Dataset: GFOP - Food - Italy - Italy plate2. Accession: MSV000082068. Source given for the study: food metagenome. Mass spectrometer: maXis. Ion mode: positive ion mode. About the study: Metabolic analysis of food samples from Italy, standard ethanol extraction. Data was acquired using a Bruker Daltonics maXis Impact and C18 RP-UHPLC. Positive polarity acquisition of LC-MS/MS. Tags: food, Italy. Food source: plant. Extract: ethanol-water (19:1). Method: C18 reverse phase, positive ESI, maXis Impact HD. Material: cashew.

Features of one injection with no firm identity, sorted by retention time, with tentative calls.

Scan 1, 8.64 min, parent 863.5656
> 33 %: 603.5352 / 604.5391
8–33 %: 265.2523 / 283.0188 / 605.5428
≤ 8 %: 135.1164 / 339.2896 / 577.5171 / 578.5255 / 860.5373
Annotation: Tentative composition C45H84O13P+.

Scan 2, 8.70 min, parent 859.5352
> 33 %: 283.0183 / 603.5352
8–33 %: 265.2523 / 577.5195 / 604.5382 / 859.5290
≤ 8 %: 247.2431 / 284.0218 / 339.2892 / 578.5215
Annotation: Tentative composition C43H81NaO13P+.

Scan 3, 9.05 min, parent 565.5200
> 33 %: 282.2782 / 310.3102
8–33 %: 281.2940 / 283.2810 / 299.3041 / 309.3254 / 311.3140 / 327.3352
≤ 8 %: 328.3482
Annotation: Tentative composition C36H69O4+. A better scan would help confirm this. Much of the strong signal is not assigned to this ion.

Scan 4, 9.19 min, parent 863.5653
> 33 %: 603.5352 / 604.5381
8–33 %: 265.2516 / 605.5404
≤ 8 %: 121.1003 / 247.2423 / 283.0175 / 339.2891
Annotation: Tentative composition C45H84O13P+.

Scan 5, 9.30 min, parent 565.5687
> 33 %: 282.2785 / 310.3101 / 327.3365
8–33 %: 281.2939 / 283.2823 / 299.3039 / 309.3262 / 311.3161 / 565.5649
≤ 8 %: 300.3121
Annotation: Likely N-[2-(hexadecanoylamino)ethyl]octadecanamide, CCCCCCCCCCCCCCCCCC(=O)NCCNC(=O)CCCCCCCCCCCCCCC or a close isomer (C36H72N2O2, [M+H]+).
Structure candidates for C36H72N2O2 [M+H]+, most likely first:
N-[2-(hexadecanoylamino)ethyl]octadecanamide, CCCCCCCCCCCCCCCCCC(=O)NCCNC(=O)CCCCCCCCCCCCCCC 73%
none of these 27%

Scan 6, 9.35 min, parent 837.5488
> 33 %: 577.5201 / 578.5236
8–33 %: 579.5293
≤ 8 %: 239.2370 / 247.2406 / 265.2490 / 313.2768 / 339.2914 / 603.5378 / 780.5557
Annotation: Composition C43H82O13P+; not identified further.

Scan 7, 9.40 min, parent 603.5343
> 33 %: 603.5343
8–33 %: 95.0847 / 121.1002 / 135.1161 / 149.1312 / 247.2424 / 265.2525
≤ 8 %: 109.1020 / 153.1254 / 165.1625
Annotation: Small ions: 149.1312 C11H17+, 135.1161 C10H15+, 95.0847 C7H11+.

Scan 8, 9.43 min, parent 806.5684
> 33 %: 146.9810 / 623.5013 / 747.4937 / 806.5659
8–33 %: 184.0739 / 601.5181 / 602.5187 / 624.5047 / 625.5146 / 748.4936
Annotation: Precursor loses C3H9N to 747.4937. Tentative composition C44H82NNaO8P+. Likely class: Glycerophospholipids.

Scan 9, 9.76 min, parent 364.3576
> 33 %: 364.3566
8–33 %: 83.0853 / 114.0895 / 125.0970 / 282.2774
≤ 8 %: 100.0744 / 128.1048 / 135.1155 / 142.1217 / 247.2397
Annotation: A weak lead: FA 18:1 amide of cyclohexylamine, C24H45NO, [M+H]+.

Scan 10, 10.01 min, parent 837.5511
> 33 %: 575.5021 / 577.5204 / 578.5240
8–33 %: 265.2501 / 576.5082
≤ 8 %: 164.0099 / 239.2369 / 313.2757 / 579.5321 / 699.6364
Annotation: Composition C43H82O13P+; not identified further.

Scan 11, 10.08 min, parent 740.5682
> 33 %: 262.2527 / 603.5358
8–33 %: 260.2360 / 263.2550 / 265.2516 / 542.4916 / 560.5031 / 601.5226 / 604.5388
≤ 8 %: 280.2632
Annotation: Precursor loses C6H12O6 to 560.5031. C42H78NO9+; most likely C42H77NO9 as [M+H]+. No structure assigned. A better scan would help confirm this.

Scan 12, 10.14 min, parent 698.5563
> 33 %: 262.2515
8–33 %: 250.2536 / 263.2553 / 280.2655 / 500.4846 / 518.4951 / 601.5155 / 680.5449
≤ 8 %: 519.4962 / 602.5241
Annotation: Precursor loses H2O to 680.5449. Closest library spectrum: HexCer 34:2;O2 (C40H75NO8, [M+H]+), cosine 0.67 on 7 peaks; too weak to name it.

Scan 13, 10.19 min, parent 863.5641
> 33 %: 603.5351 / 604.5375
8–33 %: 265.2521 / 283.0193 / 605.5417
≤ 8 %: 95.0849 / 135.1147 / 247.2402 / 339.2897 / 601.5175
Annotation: Tentative composition C45H84O13P+.

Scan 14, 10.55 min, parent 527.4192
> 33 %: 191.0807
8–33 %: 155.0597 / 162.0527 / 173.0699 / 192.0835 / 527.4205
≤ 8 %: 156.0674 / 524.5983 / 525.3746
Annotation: Tentative formulas, best first: C33H55N2O3+ 0.22.

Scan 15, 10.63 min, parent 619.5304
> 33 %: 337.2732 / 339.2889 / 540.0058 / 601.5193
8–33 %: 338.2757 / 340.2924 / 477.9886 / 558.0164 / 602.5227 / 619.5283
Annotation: C39H71O5+; most likely C39H70O5 as [M+H]+. No structure assigned.
